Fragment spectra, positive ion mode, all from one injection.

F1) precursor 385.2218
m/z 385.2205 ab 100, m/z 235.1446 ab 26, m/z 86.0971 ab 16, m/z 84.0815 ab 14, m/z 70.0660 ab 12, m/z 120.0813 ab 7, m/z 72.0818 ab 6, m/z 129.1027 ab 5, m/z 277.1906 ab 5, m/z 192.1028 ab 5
Small ions: 129.1027 C6H13N2O+, 120.0813 C8H10N+, 86.0971 C5H12N+, 84.0815 C5H10N+, 70.0660 C4H8N+. Retention 2.8 min.

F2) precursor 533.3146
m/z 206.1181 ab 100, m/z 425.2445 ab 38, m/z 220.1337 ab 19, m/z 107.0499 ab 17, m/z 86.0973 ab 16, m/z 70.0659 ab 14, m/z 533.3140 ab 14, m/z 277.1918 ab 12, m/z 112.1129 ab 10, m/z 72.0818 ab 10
Small ions: 112.1129 C7H14N+, 107.0499 C7H7O+, 86.0973 C5H12N+, 70.0659 C4H8N+. Retention 2.8 min.

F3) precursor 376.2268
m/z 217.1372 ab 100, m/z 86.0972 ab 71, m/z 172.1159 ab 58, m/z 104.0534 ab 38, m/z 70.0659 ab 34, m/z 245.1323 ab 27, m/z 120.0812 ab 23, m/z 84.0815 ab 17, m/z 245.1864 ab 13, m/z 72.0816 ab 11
Tentative formulas, best first: C17H34N3O4S+ (score 0.50, explains 93%). Top candidate: [M+H]+ of C17H33N3O4S. If C17H34N3O4S+: main product ions: 245.1864 C12H25N2O3+, 245.1323 C11H21N2O2S+, 217.1372 C10H21N2OS+, 172.1159 C9H18NS+, 120.0812 C8H10N+, 104.0534 C4H10NS+, 86.0972 C5H12N+, 84.0815 C5H10N+, 72.0816 C4H10N+, 70.0659 C4H8N+. Retention 2.8 min.

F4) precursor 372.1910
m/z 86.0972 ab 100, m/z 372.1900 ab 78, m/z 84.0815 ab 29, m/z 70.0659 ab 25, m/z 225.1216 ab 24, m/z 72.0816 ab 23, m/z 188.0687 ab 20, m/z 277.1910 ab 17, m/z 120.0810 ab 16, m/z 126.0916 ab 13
Tentative composition C18H27N3NaO4+. This ion alone may not settle the call. Retention 2.8 min.
Peaks:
- 372.1900: C18H27N3NaO4+ (precursor)
- 277.1910: C16H25N2O2+ loss of C2H2NNaO2
- 225.1216: C9H18N2NaO3+
- 188.0687: C9H11NNaO2+
- 126.0916: C7H12NO+
- 120.0810: C8H10N+
- 86.0972: C5H12N+
- 84.0815: C5H10N+
- 72.0816: C4H10N+
- 70.0659: C4H8N+

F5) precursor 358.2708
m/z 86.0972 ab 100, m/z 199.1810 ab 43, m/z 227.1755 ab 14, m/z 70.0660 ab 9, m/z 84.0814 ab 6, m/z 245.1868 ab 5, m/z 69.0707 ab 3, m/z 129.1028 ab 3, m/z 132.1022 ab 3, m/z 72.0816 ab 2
Likely formula C18H35N3O4 ([M+H]+, ion C18H36N3O4+). Retention 2.8 min.
Chance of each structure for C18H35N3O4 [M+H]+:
- Leu-leu-leu, CC(C)CC(N)C(=O)NC(CC(C)C)C(=O)NC(CC(C)C)C(=O)O 15%
- Ile-Ile-Ile, CCC(C)C(N)C(=O)NC(C(=O)NC(C(=O)O)C(C)CC)C(C)CC 4%
- something else 81%
Peaks:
- 245.1868: C12H25N2O3+
- 227.1755: C12H23N2O2+
- 199.1810: C11H23N2O+
- 86.0972: C5H12N+
- 84.0814: C5H10N+
- 70.0660: C4H8N+

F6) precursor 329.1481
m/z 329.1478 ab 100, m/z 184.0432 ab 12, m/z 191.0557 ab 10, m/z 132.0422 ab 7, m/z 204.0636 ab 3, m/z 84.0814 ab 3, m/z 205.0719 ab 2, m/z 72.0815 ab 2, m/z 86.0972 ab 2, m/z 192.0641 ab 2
Tentative composition C16H22N2NaO4+. This ion alone may not settle the call. Retention 2.8 min.
Peaks:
- 329.1478: C16H22N2NaO4+ (precursor)
- 205.0719: C9H12NNaO3+•
- 204.0636: C9H11NNaO3+
- 192.0641: C8H11NNaO3+
- 191.0557: C8H10NNaO3+•
- 132.0422: C6H7NNaO+
- 86.0972: C5H12N+
- 84.0814: C5H10N+
- 72.0815: C4H10N+

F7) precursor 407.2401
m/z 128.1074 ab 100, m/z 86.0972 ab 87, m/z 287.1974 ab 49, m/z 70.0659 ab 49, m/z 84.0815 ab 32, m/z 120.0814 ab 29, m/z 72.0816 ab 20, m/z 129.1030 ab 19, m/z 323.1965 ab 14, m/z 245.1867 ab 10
Tentative formulas, best first: C18H35N2O8+ (score 0.14, explains 85%). Small ions: 129.1030 C6H13N2O+, 128.1074 C7H14NO+, 120.0814 C8H10N+, 86.0972 C5H12N+, 84.0815 C5H10N+, 72.0816 C4H10N+, 70.0659 C4H8N+. Retention 2.8 min.

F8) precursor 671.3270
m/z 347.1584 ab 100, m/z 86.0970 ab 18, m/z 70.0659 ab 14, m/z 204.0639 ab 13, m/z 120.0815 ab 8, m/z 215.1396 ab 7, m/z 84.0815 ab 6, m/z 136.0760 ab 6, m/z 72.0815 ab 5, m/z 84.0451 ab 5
Small ions: 136.0760 C8H10NO+, 120.0815 C8H10N+, 86.0970 C5H12N+, 84.0815 C5H10N+, 72.0815 C4H10N+, 70.0659 C4H8N+. Retention 2.9 min.

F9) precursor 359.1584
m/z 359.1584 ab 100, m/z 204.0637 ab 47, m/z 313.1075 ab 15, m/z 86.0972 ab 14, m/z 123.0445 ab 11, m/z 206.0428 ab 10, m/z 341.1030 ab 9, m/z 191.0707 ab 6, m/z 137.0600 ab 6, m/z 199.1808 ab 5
Likely formula C17H24N2O5 ([M+Na]+, ion C17H24N2NaO5+). This scan alone may not settle the call. Retention 2.9 min.
Peaks:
- 359.1584: C17H24N2NaO5+ (precursor)
- 206.0428: C8H9NNaO4+
- 204.0637: C9H11NNaO3+
- 191.0707: C11H11O3+
- 137.0600: C8H9O2+
- 123.0445: C7H7O2+
- 86.0972: C5H12N+

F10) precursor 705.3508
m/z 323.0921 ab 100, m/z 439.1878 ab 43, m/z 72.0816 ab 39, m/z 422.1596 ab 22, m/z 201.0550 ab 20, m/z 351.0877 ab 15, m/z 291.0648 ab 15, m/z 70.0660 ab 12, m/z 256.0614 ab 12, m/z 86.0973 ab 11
Tentative composition C38H49N4O9+. Retention 2.9 min.
Peaks:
- 439.1878: C24H27N2O6+
- 323.0921: C19H15O5+
- 291.0648: C16H9N3O3+•
- 256.0614: C14H10NO4+
- 201.0550: C12H9O3+
- 86.0973: C5H12N+
- 72.0816: C4H10N+
- 70.0660: C4H8N+

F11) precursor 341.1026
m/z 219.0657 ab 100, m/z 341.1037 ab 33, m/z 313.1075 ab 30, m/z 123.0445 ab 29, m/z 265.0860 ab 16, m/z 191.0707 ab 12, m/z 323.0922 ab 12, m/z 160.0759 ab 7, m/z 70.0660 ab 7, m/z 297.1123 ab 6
[M+H]+ of C19H16O6; a weak lead is Methylophiopogonone A, Cc1c(O)c(C)c2occ(Cc3ccc4c(c3)OCO4)c(=O)c2c1O or something close to it. Retention 2.9 min.
Chance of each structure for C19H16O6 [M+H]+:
- Methylophiopogonone A, Cc1c(O)c(C)c2occ(Cc3ccc4c(c3)OCO4)c(=O)c2c1O 31%
- something else 69%
Peaks:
- 341.1037: C19H17O6+ (precursor)
- 323.0922: C19H15O5+ loss of H2O
- 313.1075: C18H17O5+ loss of CO
- 297.1123: C18H17O4+ loss of CO2
- 265.0860: C17H13O3+ loss of C2H4O3
- 219.0657: C12H11O4+
- 191.0707: C11H11O3+
- 123.0445: C7H7O2+

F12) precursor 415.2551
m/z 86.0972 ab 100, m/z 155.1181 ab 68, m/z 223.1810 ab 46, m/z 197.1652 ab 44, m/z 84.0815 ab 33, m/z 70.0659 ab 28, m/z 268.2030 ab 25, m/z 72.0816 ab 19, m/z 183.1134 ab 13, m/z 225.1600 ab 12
Tentative composition C19H35N4O6+. Retention 2.9 min.
Peaks:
- 268.2030: C14H26N3O2+
- 225.1600: C12H21N2O2+
- 223.1810: C13H23N2O+
- 197.1652: C11H21N2O+
- 183.1134: C9H15N2O2+
- 155.1181: C8H15N2O+
- 86.0972: C5H12N+
- 84.0815: C5H10N+
- 72.0816: C4H10N+
- 70.0659: C4H8N+

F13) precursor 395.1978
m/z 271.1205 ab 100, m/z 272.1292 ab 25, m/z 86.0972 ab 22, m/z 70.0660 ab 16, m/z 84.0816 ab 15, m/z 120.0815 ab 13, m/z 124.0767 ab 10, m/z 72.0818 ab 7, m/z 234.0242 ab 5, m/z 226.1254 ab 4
Tentative composition C23H27N2O4+. This scan alone may not settle the call. Retention 2.9 min.
Peaks:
- 272.1292: C16H18NO3+
- 271.1205: C16H17NO3+•
- 124.0767: C7H10NO+
- 120.0815: C8H10N+
- 86.0972: C5H12N+
- 84.0816: C5H10N+
- 72.0818: C4H10N+
- 70.0660: C4H8N+

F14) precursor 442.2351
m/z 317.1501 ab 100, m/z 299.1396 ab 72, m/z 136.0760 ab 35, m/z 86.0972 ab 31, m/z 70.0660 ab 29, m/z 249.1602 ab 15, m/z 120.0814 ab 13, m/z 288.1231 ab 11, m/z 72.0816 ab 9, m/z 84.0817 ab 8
Tentative formulas, best first: C24H32N3O5+ (score 0.09, explains 93%). Small ions: 136.0760 C8H10NO+, 120.0814 C8H10N+, 86.0972 C5H12N+, 84.0817 C5H10N+, 72.0816 C4H10N+, 70.0660 C4H8N+. Retention 2.9 min.

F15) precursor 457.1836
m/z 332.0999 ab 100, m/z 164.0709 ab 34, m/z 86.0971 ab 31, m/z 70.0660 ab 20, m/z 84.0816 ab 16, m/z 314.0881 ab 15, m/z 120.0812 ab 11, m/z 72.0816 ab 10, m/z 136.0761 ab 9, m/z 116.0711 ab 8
Small ions: 136.0761 C8H10NO+, 120.0812 C8H10N+, 116.0711 C5H10NO2+, 86.0971 C5H12N+, 84.0816 C5H10N+, 72.0816 C4H10N+. Retention 2.9 min.

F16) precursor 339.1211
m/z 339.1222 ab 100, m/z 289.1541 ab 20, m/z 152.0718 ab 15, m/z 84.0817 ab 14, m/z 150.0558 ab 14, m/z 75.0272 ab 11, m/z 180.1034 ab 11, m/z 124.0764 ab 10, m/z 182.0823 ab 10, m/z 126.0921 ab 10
Small ions: 126.0921 C7H12NO+, 124.0764 C7H10NO+, 84.0817 C5H10N+. Retention 3.0 min.

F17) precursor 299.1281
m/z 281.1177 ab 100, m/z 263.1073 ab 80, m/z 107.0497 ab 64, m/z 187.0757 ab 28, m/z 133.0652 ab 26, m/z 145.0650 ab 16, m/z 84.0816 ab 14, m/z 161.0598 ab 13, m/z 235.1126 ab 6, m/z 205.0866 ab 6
Losses from the precursor: H2O to 281.1177, 2 H2O to 263.1073. Small ions: 107.0497 C7H7O+, 84.0816 C5H10N+. Retention 3.0 min.

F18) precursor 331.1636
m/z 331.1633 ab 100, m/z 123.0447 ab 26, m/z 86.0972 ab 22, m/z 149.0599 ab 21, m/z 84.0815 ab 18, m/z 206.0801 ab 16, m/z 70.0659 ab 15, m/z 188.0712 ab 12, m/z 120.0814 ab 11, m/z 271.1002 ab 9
Small ions: 123.0447 C7H7O2+, 120.0814 C8H10N+, 86.0972 C5H12N+, 84.0815 C5H10N+, 70.0659 C4H8N+. Retention 3.0 min.

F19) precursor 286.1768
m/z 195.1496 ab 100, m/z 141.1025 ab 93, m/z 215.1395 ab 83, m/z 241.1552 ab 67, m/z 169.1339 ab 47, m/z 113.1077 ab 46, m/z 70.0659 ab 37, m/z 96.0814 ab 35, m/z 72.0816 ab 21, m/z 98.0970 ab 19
Likely formula C13H23N3O4 ([M+H]+, ion C13H24N3O4+). Retention 3.0 min.
Chance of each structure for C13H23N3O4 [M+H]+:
- Ala-Pro-Val, CC(N)C(=O)N1CCCC1C(=O)NC(C(=O)O)C(C)C 31%
- CC1NC(C)(C)N(CC(=O)NC(C(=O)O)C(C)C)C1=O 3%
- something else 66%
Peaks:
- 241.1552: C12H21N2O3+ loss of CH3NO
- 215.1395: C10H19N2O3+ loss of C3H5NO
- 195.1496: C11H19N2O+ loss of C2H5NO3
- 169.1339: C9H17N2O+
- 141.1025: C7H13N2O+
- 113.1077: C6H13N2+
- 98.0970: C6H12N+
- 96.0814: C6H10N+
- 72.0816: C4H10N+
- 70.0659: C4H8N+

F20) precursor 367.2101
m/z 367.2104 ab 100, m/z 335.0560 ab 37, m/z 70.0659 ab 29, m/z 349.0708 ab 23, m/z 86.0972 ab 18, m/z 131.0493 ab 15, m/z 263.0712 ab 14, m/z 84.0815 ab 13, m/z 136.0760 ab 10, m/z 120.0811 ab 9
Small ions: 136.0760 C8H10NO+, 120.0811 C8H10N+, 86.0972 C5H12N+, 84.0815 C5H10N+, 70.0659 C4H8N+. Retention 3.0 min.

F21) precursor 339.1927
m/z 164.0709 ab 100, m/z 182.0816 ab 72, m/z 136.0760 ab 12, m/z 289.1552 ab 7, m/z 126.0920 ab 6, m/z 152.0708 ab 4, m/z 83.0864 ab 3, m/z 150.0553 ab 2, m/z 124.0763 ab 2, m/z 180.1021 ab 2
Tentative formulas, best first: C17H27N2O5+ (score 0.35, explains 97%). Small ions: 136.0760 C8H10NO+, 126.0920 C7H12NO+. Retention 3.0 min.

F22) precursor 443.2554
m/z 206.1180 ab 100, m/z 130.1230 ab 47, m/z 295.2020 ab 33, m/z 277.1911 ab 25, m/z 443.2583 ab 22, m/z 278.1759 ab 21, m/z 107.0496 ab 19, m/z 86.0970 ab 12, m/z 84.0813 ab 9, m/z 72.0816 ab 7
Likely formula C25H34N2O5 ([M+H]+, ion C25H35N2O5+). Retention 3.0 min.
Chance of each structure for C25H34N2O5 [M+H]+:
- O=C(CCc1ccc(O)cc1)NCCCN(CCCCO)C(=O)CCc1ccc(O)cc1 (in silico) 18%
- something else 82%
Peaks:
- 443.2583: C25H35N2O5+ (precursor)
- 295.2020: C16H27N2O3+
- 278.1759: C16H24NO3+
- 277.1911: C16H25N2O2+
- 206.1180: C12H16NO2+
- 130.1230: C7H16NO+
- 107.0496: C7H7O+
- 86.0970: C5H12N+
- 84.0813: C5H10N+
- 72.0816: C4H10N+

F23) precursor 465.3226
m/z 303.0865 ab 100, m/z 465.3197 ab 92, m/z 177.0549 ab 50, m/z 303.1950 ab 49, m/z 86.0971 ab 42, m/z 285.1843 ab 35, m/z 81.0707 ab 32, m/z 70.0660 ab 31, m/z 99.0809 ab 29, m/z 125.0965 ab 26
Small ions: 125.0965 C8H13O+, 99.0809 C6H11O+, 86.0971 C5H12N+, 81.0707 C6H9+. Retention 3.0 min.

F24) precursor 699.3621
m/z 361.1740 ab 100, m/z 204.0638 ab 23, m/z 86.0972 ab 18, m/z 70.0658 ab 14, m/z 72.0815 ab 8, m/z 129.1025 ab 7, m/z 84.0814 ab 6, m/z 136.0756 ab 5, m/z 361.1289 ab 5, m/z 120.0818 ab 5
Tentative formulas, best first: C40H46F3N6O2+ (score 0.82, explains 91%). Top candidate: [M+H]+ of C40H45F3N6O2. If C40H46F3N6O2+: fragment formulas: 361.1740 C20H23F2N2O2+, 361.1289 C18H16F3N4O+, 204.0638 C9H9F3NO+, 136.0756 C8H10NO+, 129.1025 C6H13N2O+, 86.0972 C5H12N+, 84.0814 C5H10N+, 72.0815 C4H10N+, 70.0658 C4H8N+. Retention 3.0 min.

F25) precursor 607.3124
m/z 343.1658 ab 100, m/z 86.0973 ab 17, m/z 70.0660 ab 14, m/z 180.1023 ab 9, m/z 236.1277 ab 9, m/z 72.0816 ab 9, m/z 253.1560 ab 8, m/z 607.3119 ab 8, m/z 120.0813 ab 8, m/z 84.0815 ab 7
Likely formula C33H42N4O7 ([M+H]+, ion C33H43N4O7+). This scan alone may not settle the call. Retention 3.0 min.
Peaks:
- 607.3119: C33H43N4O7+ (precursor)
- 343.1658: C19H23N2O4+
- 253.1560: C13H21N2O3+
- 180.1023: C10H14NO2+
- 120.0813: C8H10N+
- 86.0973: C5H12N+
- 84.0815: C5H10N+
- 72.0816: C4H10N+
- 70.0660: C4H8N+

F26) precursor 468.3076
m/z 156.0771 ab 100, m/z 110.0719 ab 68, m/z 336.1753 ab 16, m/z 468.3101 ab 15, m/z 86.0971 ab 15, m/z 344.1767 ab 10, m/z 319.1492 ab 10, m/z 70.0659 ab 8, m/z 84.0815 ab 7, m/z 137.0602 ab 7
Likely formula C24H41N3O6 ([M+H]+, ion C24H42N3O6+). This scan alone may not settle the call. Retention 3.1 min.
Peaks:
- 468.3101: C24H42N3O6+ (precursor)
- 156.0771: C6H10N3O2+
- 137.0602: C8H9O2+
- 110.0719: C5H8N3+
- 86.0971: C5H12N+
- 84.0815: C5H10N+
- 70.0659: C4H8N+

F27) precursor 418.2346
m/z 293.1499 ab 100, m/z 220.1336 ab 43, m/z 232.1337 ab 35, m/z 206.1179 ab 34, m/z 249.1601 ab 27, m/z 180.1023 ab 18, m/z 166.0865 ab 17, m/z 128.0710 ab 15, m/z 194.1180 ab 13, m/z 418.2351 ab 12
Tentative composition C22H32N3O5+. Retention 3.1 min.
Peaks:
- 418.2351: C22H32N3O5+ (precursor)
- 293.1499: C15H21N2O4+
- 249.1601: C14H21N2O2+
- 232.1337: C14H18NO2+
- 220.1336: C13H18NO2+
- 206.1179: C12H16NO2+
- 194.1180: C11H16NO2+
- 180.1023: C10H14NO2+
- 166.0865: C9H12NO2+
- 128.0710: C6H10NO2+

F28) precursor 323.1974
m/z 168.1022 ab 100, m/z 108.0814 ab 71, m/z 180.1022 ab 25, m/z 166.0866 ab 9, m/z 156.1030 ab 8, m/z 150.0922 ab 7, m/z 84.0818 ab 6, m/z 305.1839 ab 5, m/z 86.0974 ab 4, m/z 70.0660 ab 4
Tentative composition C17H27N2O4+. Retention 3.1 min.
Peaks:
- 180.1022: C10H14NO2+
- 168.1022: C9H14NO2+
- 166.0866: C9H12NO2+
- 156.1030: C8H14NO2+
- 150.0922: C9H12NO+
- 108.0814: C7H10N+
- 86.0974: C5H12N+
- 84.0818: C5H10N+

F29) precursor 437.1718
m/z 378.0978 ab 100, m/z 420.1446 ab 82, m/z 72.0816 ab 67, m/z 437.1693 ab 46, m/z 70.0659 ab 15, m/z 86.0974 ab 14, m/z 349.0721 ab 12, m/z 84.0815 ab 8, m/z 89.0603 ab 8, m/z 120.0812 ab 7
Tentative composition C24H25N2O6+. Retention 3.1 min.
Peaks:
- 437.1693: C24H25N2O6+ (precursor)
- 420.1446: C24H22NO6+ loss of NH3
- 378.0978: C21H16NO6+ loss of C3H9N
- 349.0721: C20H13O6+ loss of C4H12N2
- 120.0812: C8H10N+
- 86.0974: C5H12N+
- 84.0815: C5H10N+
- 72.0816: C4H10N+
- 70.0659: C4H8N+

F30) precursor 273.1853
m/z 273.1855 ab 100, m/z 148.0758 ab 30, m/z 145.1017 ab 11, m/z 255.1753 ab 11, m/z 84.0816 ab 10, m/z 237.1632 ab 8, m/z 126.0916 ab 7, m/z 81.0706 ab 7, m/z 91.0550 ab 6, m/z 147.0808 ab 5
Losses from the precursor: H2O to 255.1753. Small ions: 145.1017 C11H13+, 91.0550 C7H7+, 84.0816 C5H10N+, 81.0706 C6H9+. Retention 3.1 min.

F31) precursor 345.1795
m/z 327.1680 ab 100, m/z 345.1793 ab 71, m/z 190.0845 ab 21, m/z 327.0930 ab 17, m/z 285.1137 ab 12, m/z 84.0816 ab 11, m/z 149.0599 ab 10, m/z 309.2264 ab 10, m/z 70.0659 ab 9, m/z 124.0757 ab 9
Tentative composition C17H26N2NaO4+. This ion alone may not settle the call. Retention 3.1 min.
Peaks:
- 345.1793: C17H26N2NaO4+ (precursor)
- 327.1680: C17H24N2NaO3+ loss of H2O
- 190.0845: C9H13NNaO2+
- 149.0599: C9H9O2+
- 124.0757: C7H10NO+
- 84.0816: C5H10N+
- 70.0659: C4H8N+

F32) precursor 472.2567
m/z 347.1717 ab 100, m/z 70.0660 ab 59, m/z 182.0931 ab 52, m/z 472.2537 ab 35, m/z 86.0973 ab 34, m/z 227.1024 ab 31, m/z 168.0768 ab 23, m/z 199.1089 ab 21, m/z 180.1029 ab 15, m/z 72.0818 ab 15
Small ions: 168.0768 C7H10N3O2+, 86.0973 C5H12N+, 70.0660 C4H8N+. Retention 3.1 min.

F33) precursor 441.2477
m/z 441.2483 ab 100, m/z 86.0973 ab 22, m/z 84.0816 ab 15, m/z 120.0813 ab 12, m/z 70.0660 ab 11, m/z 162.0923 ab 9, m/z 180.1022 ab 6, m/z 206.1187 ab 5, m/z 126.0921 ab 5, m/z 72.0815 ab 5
Small ions: 126.0921 C7H12NO+, 120.0813 C8H10N+, 86.0973 C5H12N+, 84.0816 C5H10N+, 72.0815 C4H10N+, 70.0660 C4H8N+. Retention 3.1 min.

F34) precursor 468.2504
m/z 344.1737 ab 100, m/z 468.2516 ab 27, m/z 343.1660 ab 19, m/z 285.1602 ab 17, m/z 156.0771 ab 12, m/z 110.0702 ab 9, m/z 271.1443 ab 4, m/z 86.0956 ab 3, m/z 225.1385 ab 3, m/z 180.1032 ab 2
Tentative composition C26H34N3O5+. May be an in-source fragment. Retention 3.1 min.
Peaks:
- 468.2516: C26H34N3O5+ (precursor)
- 344.1737: C19H24N2O4+•
- 343.1660: C19H23N2O4+
- 285.1602: C17H21N2O2+
- 156.0771: C6H10N3O2+

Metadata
Source: Homo sapiens
MS platform: Q Exactive
Treatment: anti-inflammatory diet
Material: feces
Extract: methanol-water (1:1)
Method: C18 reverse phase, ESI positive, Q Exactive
Clinical group: rheumatoid arthritis
Time: visit T2
Project: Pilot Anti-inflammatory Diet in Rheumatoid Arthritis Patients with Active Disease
